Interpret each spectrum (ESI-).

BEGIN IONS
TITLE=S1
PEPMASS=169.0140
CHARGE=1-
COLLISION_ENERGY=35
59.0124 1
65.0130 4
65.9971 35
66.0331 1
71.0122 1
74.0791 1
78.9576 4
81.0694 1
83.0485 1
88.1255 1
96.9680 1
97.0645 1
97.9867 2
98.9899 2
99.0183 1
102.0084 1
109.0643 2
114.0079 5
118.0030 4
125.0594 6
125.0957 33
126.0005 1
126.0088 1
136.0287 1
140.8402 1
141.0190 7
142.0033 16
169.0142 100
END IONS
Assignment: Reads as magnesium adduct ion (MgC7H3N3O-). Observed at 11.8 min.

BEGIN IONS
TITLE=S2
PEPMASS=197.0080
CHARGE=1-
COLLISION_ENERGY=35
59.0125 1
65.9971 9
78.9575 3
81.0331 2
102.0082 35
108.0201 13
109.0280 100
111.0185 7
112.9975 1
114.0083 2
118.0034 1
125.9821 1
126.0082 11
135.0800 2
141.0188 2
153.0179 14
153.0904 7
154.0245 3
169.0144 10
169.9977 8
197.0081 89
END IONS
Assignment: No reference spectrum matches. No formula scored well. Neutral losses: CO2 to 153.0179. Observed at 12.0 min.

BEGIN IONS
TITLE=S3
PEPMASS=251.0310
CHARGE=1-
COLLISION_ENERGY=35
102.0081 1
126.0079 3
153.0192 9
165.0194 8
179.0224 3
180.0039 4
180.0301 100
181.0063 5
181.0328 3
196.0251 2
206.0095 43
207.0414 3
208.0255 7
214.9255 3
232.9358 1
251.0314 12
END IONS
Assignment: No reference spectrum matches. Tentative formulas, best first: C10H7N2O6- (score 0.77, explains 79%). If C10H7N2O6-: main product ions: 208.0255 C9H6NO5-, 180.0301 C8H6NO4-, 165.0194 C8H5O4-, 153.0192 C7H5O4-. Neutral losses: CH3NO to 206.0095. Observed at 12.0 min.

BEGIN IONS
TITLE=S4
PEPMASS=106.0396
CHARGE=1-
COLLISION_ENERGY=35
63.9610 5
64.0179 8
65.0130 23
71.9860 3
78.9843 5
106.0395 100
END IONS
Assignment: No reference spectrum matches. Tentative formulas, best first: C5H4N3- (score 0.31, explains 55%). Observed at 12.0 min.

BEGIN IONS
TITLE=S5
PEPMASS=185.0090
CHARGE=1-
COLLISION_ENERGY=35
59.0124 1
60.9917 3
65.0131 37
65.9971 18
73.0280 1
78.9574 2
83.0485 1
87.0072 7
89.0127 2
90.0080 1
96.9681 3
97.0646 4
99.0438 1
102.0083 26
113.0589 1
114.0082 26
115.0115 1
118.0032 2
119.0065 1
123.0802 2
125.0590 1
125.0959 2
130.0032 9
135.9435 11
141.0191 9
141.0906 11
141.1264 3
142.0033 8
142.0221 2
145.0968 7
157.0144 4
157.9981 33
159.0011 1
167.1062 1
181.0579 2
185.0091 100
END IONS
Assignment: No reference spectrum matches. No formula scored well. Neutral losses: HCN to 157.9981, CO to 157.0144, HNCO to 142.0033, CO2 to 141.0191. By mass alone: 87.0072 C3H3O3-. Observed at 12.1 min.

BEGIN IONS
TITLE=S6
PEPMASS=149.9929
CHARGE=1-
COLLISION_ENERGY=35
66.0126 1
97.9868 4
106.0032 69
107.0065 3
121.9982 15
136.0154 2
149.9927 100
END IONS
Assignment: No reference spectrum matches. No formula scored well. Neutral losses: CO to 121.9982, CO2 to 106.0032. Observed at 12.1 min.

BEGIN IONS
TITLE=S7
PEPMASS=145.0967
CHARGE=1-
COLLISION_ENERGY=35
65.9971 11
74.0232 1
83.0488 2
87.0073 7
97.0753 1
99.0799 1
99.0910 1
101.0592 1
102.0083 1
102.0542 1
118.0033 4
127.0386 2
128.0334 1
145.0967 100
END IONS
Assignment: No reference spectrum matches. No formula scored well. By mass alone: 74.0232 C2H4NO2-. Observed at 12.1 min.

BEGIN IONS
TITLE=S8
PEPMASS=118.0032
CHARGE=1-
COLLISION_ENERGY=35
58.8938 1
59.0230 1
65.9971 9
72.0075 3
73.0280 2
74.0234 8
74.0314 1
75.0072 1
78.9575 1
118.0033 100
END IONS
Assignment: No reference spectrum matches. No formula scored well. Observed at 12.1 min.

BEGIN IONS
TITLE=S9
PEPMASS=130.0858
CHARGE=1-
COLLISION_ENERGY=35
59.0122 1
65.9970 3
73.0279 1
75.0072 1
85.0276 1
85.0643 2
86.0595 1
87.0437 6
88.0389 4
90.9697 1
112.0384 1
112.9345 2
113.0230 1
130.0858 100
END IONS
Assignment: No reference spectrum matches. Tentative formulas, best first: C6H12NO2- (score 0.70, explains 66%). If C6H12NO2-: main product ions: 88.0389 C3H6NO2-, 87.0437 C4H7O2-, 86.0595 C4H8NO-, 85.0643 C5H9O-, 73.0279 C3H5O2-, 59.0122 C2H3O2-. Neutral losses: C3H6 to 88.0389, CH3NO to 85.0643. Observed at 12.2 min.

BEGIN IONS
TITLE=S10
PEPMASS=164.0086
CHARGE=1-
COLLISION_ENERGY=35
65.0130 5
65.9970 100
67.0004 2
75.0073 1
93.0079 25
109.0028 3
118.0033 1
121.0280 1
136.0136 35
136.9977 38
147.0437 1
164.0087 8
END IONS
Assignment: Reads as magnesium adduct ion (MgC5H4N2O3-). Observed at 12.3 min.

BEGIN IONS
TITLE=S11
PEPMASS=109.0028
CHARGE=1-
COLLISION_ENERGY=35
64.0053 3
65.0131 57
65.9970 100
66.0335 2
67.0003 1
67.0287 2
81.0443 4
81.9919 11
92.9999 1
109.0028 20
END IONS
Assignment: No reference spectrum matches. No formula scored well. Neutral losses: HCN to 81.9919, HNCO to 65.9970, CO2 to 65.0131. Observed at 12.3 min.

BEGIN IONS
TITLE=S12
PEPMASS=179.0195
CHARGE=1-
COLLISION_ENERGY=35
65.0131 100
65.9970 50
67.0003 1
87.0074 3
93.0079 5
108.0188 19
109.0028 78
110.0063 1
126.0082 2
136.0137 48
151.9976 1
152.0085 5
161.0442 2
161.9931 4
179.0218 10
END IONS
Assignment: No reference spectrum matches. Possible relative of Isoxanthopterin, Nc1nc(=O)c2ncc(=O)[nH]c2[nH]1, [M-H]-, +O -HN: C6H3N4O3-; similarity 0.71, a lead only. No formula scored well. Neutral losses: HNCO to 136.0137. By mass alone: 108.0188 C4H2N3O-. Observed at 12.3 min.

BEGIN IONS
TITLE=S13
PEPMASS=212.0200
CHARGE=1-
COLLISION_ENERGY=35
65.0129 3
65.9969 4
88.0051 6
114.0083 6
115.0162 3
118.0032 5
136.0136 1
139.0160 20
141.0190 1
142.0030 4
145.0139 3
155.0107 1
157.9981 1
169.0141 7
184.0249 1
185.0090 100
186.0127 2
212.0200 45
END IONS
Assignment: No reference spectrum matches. Tentative formulas, best first: C8H6NO6- (score 0.96, explains 57%). If right, neutral C8H7NO6, [M-H]-. If C8H6NO6-: main product ions: 185.0090 C7H5O6-, 169.0141 C7H5O5-, 88.0051 C2H2NO3-. Neutral losses: HCN to 185.0090. Observed at 12.3 min.

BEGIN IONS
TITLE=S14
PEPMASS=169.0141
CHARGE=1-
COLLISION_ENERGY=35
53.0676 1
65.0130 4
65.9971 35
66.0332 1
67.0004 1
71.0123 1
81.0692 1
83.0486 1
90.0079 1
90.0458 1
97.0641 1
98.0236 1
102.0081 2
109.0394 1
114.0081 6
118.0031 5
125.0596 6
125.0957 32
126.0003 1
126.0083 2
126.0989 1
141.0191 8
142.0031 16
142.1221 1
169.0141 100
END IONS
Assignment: Reads as magnesium adduct ion (MgC7H3N3O-). Observed at 12.3 min.

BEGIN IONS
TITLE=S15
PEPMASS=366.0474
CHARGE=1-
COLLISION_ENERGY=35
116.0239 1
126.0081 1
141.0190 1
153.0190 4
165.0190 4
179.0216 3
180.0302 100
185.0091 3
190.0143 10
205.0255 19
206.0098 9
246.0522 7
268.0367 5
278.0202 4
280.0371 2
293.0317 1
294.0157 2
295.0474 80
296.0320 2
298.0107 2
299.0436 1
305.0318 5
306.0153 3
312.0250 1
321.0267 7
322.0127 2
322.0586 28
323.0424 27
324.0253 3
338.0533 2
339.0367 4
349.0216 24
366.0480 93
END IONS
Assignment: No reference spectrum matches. Tentative formulas, best first: C15H13ClN3O6- (score 0.14, explains 100%). Neutral losses: NH3 to 349.0216, HNCO to 323.0424, CO2 to 322.0586. Observed at 12.4 min.

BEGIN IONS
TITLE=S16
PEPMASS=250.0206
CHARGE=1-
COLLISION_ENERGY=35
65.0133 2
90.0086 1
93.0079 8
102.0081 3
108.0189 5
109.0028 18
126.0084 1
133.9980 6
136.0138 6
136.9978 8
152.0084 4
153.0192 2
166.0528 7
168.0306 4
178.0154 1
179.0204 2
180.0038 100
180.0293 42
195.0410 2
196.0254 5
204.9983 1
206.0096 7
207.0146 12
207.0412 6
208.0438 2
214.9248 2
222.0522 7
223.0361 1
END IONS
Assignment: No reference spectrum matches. No formula scored well. Neutral losses: HNCO to 207.0146, C2H8NO4P to 109.0028. By mass alone: 108.0189 C4H2N3O-. Observed at 12.4 min.
